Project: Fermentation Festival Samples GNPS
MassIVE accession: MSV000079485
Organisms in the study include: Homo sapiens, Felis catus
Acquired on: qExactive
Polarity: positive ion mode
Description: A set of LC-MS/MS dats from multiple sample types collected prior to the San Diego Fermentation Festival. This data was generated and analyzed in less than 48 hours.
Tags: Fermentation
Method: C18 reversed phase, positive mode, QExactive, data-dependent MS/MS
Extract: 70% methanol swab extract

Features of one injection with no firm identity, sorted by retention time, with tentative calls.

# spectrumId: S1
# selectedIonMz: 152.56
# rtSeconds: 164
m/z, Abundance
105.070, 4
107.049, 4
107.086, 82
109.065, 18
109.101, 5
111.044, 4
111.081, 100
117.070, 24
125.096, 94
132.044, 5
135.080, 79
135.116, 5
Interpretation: No confident match or formula.

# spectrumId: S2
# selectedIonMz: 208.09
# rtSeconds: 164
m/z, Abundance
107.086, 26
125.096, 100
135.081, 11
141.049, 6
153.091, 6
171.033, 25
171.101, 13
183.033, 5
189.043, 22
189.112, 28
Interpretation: By mass alone: 135.081 C9H11O+, 107.086 C8H11+.

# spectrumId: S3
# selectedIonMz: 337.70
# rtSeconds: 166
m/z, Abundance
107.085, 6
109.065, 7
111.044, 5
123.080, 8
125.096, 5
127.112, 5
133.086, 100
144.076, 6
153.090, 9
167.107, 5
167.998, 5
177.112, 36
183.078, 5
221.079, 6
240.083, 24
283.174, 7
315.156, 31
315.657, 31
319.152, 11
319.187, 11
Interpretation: By mass alone: 133.086 C6H13O3+, 125.096 C8H13O+, 123.080 C8H11O+, 111.044 C6H7O2+, 109.065 C7H9O+, 107.085 C8H11+. Often a marker: 133.086 (polyethylene glycol unit); isomers are possible.
